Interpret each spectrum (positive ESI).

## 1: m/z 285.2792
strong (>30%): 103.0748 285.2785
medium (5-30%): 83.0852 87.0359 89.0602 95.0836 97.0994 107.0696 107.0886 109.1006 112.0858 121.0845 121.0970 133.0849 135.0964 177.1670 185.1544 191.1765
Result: Ion C18H37O2+, likely [M+H]+ of C18H36O2; structure open. It comes off at 439 s.

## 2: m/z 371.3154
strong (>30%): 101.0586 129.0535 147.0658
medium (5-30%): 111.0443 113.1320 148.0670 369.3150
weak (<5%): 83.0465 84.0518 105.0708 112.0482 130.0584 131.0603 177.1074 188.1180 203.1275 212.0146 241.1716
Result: Likely Di(2-ethylhexyl) adipate, CCCCC(CC)COC(=O)CCCCC(=O)OCC(CC)CCCC (C22H42O4, [M+H]+). Likely class: Fatty Acyls. This scan alone may not settle the call. (p = 0.81). It comes off at 437 s.
Annotated peaks: 101.0586: C5H9O2+ | 111.0443: C6H7O2+ | 113.1320: C8H17+ | 129.0535: C6H9O3+ | 147.0658: C6H11O4+
Ranked candidates for C22H42O4 [M+H]+: Di(2-ethylhexyl) adipate, CCCCC(CC)COC(=O)CCCCC(=O)OCC(CC)CCCC 0.81 | not listed 0.19

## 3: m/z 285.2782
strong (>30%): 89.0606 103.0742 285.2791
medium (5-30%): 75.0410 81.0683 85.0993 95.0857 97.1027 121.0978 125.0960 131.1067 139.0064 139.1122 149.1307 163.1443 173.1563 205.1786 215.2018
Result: Ion formula C18H37O2+; adduct and structure open. It comes off at 440 s.

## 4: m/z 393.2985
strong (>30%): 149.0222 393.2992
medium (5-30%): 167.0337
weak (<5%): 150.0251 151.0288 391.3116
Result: Ion C24H41O4+, likely [M+H]+ of C24H40O4; structure open. This scan alone may not settle the call. (p = 0.71). It comes off at 440 s.
Annotated peaks: 149.0222: C8H5O3+ | 167.0337: C8H7O4+ | 393.2992: precursor

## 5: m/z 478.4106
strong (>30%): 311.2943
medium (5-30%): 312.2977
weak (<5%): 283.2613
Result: Ion formula C26H56NO6+; adduct and structure open. Much of the strong signal is not assigned to this ion. It comes off at 408 s.

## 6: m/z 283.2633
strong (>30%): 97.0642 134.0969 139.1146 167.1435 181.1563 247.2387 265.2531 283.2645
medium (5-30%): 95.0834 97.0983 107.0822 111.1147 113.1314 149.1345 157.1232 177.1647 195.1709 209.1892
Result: Ion formula C18H35O2+; adduct and structure open. It comes off at 408 s.

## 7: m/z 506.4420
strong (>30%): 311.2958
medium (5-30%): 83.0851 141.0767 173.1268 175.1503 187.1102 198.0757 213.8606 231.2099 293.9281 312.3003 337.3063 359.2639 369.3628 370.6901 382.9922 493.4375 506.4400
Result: Low-mass fragments fit 141.0767 C5H9N4O+, 83.0851 C6H11+. It comes off at 410 s.

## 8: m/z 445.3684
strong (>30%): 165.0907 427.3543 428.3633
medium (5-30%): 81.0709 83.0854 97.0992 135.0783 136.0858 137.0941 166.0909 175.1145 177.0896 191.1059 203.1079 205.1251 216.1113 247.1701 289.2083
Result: Ion formula C29H49O3+; adduct and structure open. This scan alone may not settle the call. (p = 0.95). It comes off at 422 s.
Annotated peaks: 83.0854: C6H11+ | 165.0907: C10H13O2+ | 191.1059: C12H15O2+ | 247.1701: C16H23O2+ (C13H26O lost) | 427.3543: C29H47O2+ (H2O lost) | 428.3633: C29H48O2+•

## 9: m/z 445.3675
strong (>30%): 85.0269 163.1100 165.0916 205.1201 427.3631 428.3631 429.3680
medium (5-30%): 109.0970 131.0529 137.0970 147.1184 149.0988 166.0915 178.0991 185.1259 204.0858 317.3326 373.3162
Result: Best ion formula, uncertain: C29H49O3+. Much of the strong signal is not assigned to this ion. It comes off at 425 s.

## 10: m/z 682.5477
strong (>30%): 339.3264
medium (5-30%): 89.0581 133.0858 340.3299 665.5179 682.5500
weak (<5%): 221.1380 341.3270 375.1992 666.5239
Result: Ion C36H76NO10+, likely [M+NH4]+ of C36H72O10; structure open. (p = 0.87). It comes off at 425 s.
Annotated peaks: 339.3264: C22H43O2+ | 665.5179: C36H73O10+ (NH3 lost) | 682.5500: precursor
Ranked candidates for C36H72O10 [M+NH4]+: CCCCCCCCCCCCCCCCCCCC(=O)OCCOCCOCCOCCOCCOCCOCCOCCO (in silico) 0.18 | CCCCCCCCC=CCCCCCCCCOCCOCCOCCOCCOCCOCCOCCOCCOCCO 0.05 | not listed 0.77

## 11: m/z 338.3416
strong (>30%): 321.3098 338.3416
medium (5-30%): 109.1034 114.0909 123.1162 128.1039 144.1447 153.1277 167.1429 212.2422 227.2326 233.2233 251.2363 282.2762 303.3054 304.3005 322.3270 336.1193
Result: Ion formula C22H44NO+; adduct and structure open. It comes off at 411 s.

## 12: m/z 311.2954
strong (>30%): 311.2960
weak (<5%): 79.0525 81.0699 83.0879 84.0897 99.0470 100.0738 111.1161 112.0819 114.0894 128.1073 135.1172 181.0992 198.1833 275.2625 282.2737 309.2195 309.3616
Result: Ion formula C20H39O2+; adduct and structure open. This scan alone may not settle the call. It comes off at 409 s.

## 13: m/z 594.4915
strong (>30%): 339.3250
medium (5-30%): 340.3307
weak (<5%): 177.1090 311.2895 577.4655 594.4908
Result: Ion C32H68NO8+, likely [M+NH4]+ of C32H64O8; structure open. Much of the strong signal is not assigned to this ion. It comes off at 436 s.

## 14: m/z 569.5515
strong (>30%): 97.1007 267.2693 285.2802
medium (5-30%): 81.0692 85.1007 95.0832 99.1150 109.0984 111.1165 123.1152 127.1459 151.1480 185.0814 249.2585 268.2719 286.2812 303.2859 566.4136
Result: Best ion formula, uncertain: C36H73O4+. This scan alone may not settle the call. It comes off at 441 s.

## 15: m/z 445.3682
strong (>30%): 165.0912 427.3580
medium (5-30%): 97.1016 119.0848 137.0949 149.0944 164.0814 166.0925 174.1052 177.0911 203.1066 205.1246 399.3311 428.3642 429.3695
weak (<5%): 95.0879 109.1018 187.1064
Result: Ion C29H49O3+, likely [M+H]+ of C29H48O3; structure open. Likely class: Prenol lipids. (p = 0.81). It comes off at 423 s.
Annotated peaks: 97.1016: C7H13+ | 109.1018: C8H13+ | 119.0848: C9H11+ | 165.0912: C10H13O2+ | 177.0911: C11H13O2+ | 203.1066: C13H15O2+ | 427.3580: C29H47O2+ (H2O lost) | 428.3642: C29H48O2+•
Ranked candidates for C29H48O3 [M+H]+: Cc1c(C)c2c(c(C)c1O)CC(=O)C(C)(CCCC(C)CCCC(C)CCCC(C)C)O2 0.04 | Cc1c(C)c2c(c(C)c1O)CCC(C)(CCCC(C)CCCC(C)CCCC(C)C=O)O2 (in silico) 0.03 | Cc1c(C)c2c(c(C)c1O)CCC(C)(CCCC(C)CCCC(C)CCCC1(C)CO1)O2 (in silico) 0.03 | not listed 0.90

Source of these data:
Organism: Homo sapiens
Instrument: maXis
Sample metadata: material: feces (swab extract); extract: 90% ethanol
Title: AMG 500 09202016
